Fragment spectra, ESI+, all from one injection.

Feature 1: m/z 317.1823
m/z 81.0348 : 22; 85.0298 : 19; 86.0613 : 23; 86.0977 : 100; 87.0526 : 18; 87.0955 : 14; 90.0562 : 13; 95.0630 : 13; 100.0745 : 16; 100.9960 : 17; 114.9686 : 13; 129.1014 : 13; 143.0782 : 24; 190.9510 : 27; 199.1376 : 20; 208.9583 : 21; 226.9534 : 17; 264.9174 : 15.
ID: Best ion formula, uncertain: C13H25N4O5+. The call may need more than this one scan. Elutes at 102 s.

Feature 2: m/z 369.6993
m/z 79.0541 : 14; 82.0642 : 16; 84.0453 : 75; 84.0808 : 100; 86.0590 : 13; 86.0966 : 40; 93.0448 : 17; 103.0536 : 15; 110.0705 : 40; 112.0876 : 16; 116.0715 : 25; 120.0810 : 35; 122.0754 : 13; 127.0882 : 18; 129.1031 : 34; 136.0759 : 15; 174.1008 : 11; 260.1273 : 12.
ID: Fragments with one fitting formula: 129.1031 C6H13N2O+, 127.0882 C6H11N2O+, 120.0810 C8H10N+, 116.0715 C5H10NO2+, 93.0448 C5H5N2+, 86.0966 C5H12N+, 84.0808 C5H10N+, 84.0453 C4H6NO+, 79.0541 C6H7+. Elutes at 141 s.

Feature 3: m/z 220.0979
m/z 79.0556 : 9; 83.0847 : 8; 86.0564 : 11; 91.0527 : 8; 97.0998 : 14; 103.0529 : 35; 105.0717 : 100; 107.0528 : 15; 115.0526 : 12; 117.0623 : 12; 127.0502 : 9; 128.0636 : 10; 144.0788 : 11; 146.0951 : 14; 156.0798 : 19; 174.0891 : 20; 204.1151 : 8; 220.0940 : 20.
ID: Best ion formula, uncertain: C12H14NO3+. This scan alone may not settle the call. Much of the strong signal is not assigned to this ion. Elutes at 155 s.

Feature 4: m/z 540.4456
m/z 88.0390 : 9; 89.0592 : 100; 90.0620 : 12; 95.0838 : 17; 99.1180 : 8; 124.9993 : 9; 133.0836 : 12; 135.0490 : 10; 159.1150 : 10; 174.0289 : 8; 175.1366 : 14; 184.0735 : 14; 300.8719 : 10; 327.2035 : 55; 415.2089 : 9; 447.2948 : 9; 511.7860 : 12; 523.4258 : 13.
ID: Best ion formula, uncertain: C28H62NO8+. This scan alone may not settle the call. Elutes at 247 s.
Structure candidates for C28H58O8 [M+NH4]+, most likely first: CCCCCCCCCCCCCCOCCOCCOCCOCCOCCOCCOCCO: 0.25; other: 0.75
Assigned peaks: 523.4258 = C28H59O8+ loss of NH3; 327.2035 = C14H31O8+; 184.0735 = C9H12O4+•; 175.1366 = C12H17N+•; 99.1180 = C7H15+

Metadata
Source: Mus musculus
Mass spectrometer: maXis
Health: acute Trypanosoma cruzi infection (Chagas disease)
Material: heart tissue
Data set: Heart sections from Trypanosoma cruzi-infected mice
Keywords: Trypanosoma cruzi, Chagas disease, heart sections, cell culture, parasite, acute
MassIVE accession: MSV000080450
